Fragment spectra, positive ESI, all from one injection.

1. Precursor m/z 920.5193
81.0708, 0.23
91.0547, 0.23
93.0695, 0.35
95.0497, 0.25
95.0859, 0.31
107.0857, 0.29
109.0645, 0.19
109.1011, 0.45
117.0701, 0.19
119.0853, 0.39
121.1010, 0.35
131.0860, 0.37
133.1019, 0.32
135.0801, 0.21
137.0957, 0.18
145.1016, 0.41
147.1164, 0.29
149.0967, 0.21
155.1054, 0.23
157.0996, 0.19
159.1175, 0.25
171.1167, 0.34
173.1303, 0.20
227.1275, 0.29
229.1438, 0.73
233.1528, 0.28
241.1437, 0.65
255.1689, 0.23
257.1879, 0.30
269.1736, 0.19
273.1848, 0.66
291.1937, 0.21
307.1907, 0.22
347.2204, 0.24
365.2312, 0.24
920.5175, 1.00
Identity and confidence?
Low-mass fragments fit 117.0701 C9H9+, 95.0859 C7H11+, 81.0708 C6H9+. It comes off at 4.8 min.

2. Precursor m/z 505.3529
93.0708, 0.09 C7H9+
107.0833, 0.11
109.1007, 0.19 C8H13+
119.0841, 0.08 C9H11+
121.1014, 0.22
125.0964, 0.11 C8H13O+
135.1172, 0.17 C10H15+
147.1130, 0.11
159.1163, 0.11 C12H15+
161.1313, 0.08 C12H17+
165.1246, 0.08
179.1052, 0.11 C11H15O2+
189.1634, 0.10 C14H21+
201.1679, 0.08
233.1570, 0.08
361.2665, 0.08
381.2791, 0.09
399.2929, 0.21 C26H39O3+
413.2996, 0.11 C27H41O3+ (loss of C3H8O3)
425.3407, 0.12 C29H45O2+ (loss of CH4O4)
433.3157, 0.08
435.3228, 0.09
437.3422, 0.11
451.3263, 0.16
452.3318, 0.09
453.3345, 0.40
454.3412, 0.14
455.3552, 0.24
469.3297, 0.37 C30H45O4+ (loss of 2 H2O)
470.3391, 0.20
471.3461, 1.00
472.3505, 0.09
487.3410, 0.44 C30H47O5+ (loss of H2O)
488.3491, 0.59
489.3529, 0.31
505.3539, 0.88 precursor
Best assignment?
Best ion formula, uncertain: C30H49O6+. It comes off at 4.8 min.

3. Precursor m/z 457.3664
81.0722, 0.04
95.0847, 0.05 C7H11+
111.0805, 0.04 C7H11O+
121.1044, 0.12
133.0998, 0.07
135.1190, 0.07
147.1175, 0.10 C11H15+
149.1276, 0.07
153.1295, 0.04
157.0993, 0.04 C12H13+
159.1180, 0.04 C12H15+
165.1255, 0.16 C11H17O+
173.1307, 0.05 C13H17+
187.1458, 0.04 C14H19+
189.1155, 0.04
189.1634, 0.04 C14H21+
191.1774, 0.06 C14H23+
201.1686, 0.04
203.1785, 0.15 C15H23+
205.1552, 0.06
217.1925, 0.05 C16H25+
221.1521, 0.06 C14H21O2+
225.1694, 0.04
229.1913, 0.04
249.1852, 0.25 C16H25O2+
305.2456, 0.05 C20H33O2+
380.3064, 0.04
403.3362, 0.16 C30H43+ (loss of 3 H2O)
404.3471, 0.04
421.3446, 0.45 C30H45O+ (loss of 2 H2O)
422.3463, 0.12
438.3432, 0.05
439.3575, 0.34 C30H47O2+ (loss of H2O)
439.4198, 0.04
440.3534, 0.09
457.3664, 1.00 precursor
What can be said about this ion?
C30H49O3+; most likely C30H48O3 as [M+H]+. No structure assigned. It comes off at 4.7 min.

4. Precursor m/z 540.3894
81.0703, 0.30 C6H9+
107.0862, 0.47 C8H11+
109.0652, 0.20 C7H9O+
109.1019, 0.67 C8H13+
111.0423, 0.22 C6H7O2+
119.0863, 0.22 C9H11+
121.1015, 0.44
123.1172, 0.29 C9H15+
125.0962, 0.22 C8H13O+
133.1008, 0.23
135.1194, 0.32
147.1182, 0.22 C11H15+
149.1355, 0.27
154.0982, 0.28
159.1184, 0.39 C12H15+
161.1319, 0.20 C12H17+
171.1157, 0.24 C13H15+
173.1354, 0.28
175.1495, 0.37 C13H19+
187.1488, 0.28 C14H19+
189.1641, 0.27 C14H21+
191.1808, 0.24 C14H23+
201.1638, 0.25 C15H21+
203.1784, 0.23 C15H23+
209.1216, 0.32
229.1953, 0.23 C17H25+
247.2059, 0.20 C17H27O+
255.2124, 0.25 C19H27+
299.2373, 0.28
399.2861, 0.26
453.3419, 0.29
455.3536, 0.48
471.3427, 0.85
472.3538, 1.00
489.3574, 0.24
540.3948, 0.37 precursor
Which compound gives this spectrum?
Best ion formula, uncertain: C30H54NO7+. It comes off at 4.8 min.

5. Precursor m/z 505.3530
107.0844, 0.14 C8H11+
109.1015, 0.22 C8H13+
121.1032, 0.09
123.1145, 0.07
133.1025, 0.16
135.1182, 0.11 C10H15+
145.1028, 0.06
147.1202, 0.10
159.1160, 0.10 C12H15+
161.1320, 0.08 C12H17+
173.1315, 0.07 C13H17+
177.1262, 0.06 C12H17O+
189.1646, 0.14 C14H21+
199.1481, 0.06 C15H19+
203.1806, 0.07 C15H23+
314.2197, 0.08
327.2378, 0.06
347.2609, 0.06 C22H35O3+
399.2867, 0.20 C26H39O3+
413.3105, 0.11
425.3389, 0.09 C29H45O2+ (loss of CH4O4)
435.3237, 0.10
437.3444, 0.16
439.3199, 0.07 C29H43O3+ (loss of CH6O3)
451.3250, 0.09 C30H43O3+ (loss of 3 H2O)
453.3343, 0.25
454.3451, 0.07
455.3496, 0.27
469.3310, 0.26 C30H45O4+ (loss of 2 H2O)
470.3423, 0.18
471.3469, 0.79
473.3271, 0.08 C29H45O5+ (loss of CH4O)
487.3430, 0.48 C30H47O5+ (loss of H2O)
488.3434, 0.37
489.3569, 0.24
505.3523, 1.00 precursor
Best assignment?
Best ion formula, uncertain: C30H49O6+. It comes off at 4.8 min.

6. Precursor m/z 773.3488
93.0657, 0.08 C2H9N2O2+
95.0458, 0.05
113.0619, 0.05
128.0596, 0.10
131.0815, 0.05 C5H11N2O2+
133.0667, 0.05
133.1011, 0.05
135.1108, 0.05 C5H15N2O2+
137.0994, 0.09
147.0797, 0.06 C10H11O+
155.1034, 0.05
165.1311, 0.05
171.1143, 0.08 C8H15N2O2+
173.1188, 0.10
186.0583, 0.06 C4H12NO7+
186.1559, 0.05
191.0672, 0.06 C6H11N2O5+
211.1415, 0.09 C11H19N2O2+
218.1214, 0.05
224.7652, 0.06
229.1615, 0.06
231.1573, 0.08 C12H23O4+
259.2073, 0.06 C18H27O+
267.1605, 0.12 C15H23O4+
269.1729, 0.08
280.2661, 0.09 C18H34NO+
285.1668, 0.12
362.2301, 0.05 C21H32NO4+
381.2371, 0.05 C20H33N2O5+
401.2392, 0.05
435.2725, 0.07
479.2827, 0.10
510.2103, 0.07 C28H32NO8+
518.3076, 0.11
543.3658, 0.12
773.3550, 1.00 precursor
What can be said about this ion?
Best ion formula, uncertain: C39H53N2O14+. Another ion of the same compound would help confirm this. It comes off at 4.7 min.

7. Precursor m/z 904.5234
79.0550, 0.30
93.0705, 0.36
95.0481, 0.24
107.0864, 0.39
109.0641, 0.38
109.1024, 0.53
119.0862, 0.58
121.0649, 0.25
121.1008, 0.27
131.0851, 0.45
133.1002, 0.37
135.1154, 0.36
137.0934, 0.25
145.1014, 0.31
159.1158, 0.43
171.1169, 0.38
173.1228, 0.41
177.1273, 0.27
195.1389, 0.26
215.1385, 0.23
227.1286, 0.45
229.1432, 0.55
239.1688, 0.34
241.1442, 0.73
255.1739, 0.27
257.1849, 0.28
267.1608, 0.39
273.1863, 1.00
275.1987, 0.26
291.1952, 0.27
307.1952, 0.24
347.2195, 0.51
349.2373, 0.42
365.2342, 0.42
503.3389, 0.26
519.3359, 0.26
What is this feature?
Low-mass fragments fit 109.1024 C8H13+, 107.0864 C8H11+, 93.0705 C7H9+, 79.0550 C6H7+. It comes off at 4.6 min.

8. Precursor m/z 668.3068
105.0331, 1.00 C7H5O+
106.0365, 0.06
135.0812, 0.06 C9H11O+
147.0811, 0.06 C10H11O+
149.0984, 0.07
163.0721, 0.08 C8H12NaO2+
175.1121, 0.07 C12H15O+
187.1073, 0.08 C11H16NaO+
203.0703, 0.12 C12H11O3+
211.1099, 0.06
227.1419, 0.07
241.1192, 0.07
255.1784, 0.06
265.1544, 0.21 C17H22NaO+
277.1107, 0.07
281.1525, 0.07
283.1694, 0.39
285.1868, 0.06 C19H25O2+
293.1527, 0.20
299.1620, 0.09
301.1814, 0.22 C19H25O3+
311.1636, 0.70
329.1738, 0.65
330.1743, 0.08
347.1842, 0.19
389.1898, 0.09 C20H30NaO6+
405.2066, 0.09
423.2235, 0.07
429.1895, 0.11
433.1988, 0.21
451.2136, 0.18
469.2198, 0.39
470.2233, 0.08
493.2233, 0.10
511.2287, 0.24
591.2563, 0.14
What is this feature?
Best ion formula, uncertain: C34H47NNaO11+. Another ion of the same compound would help confirm this. It comes off at 4.8 min.

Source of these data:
Organism: Euphorbia cyparissias
Mass spectrometer: Maxis II q-TOF
Preparation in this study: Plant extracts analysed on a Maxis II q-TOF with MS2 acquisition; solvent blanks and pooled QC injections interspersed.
Dataset: Various plant parts
Tags: Euphorbia, LC-MS
Accession: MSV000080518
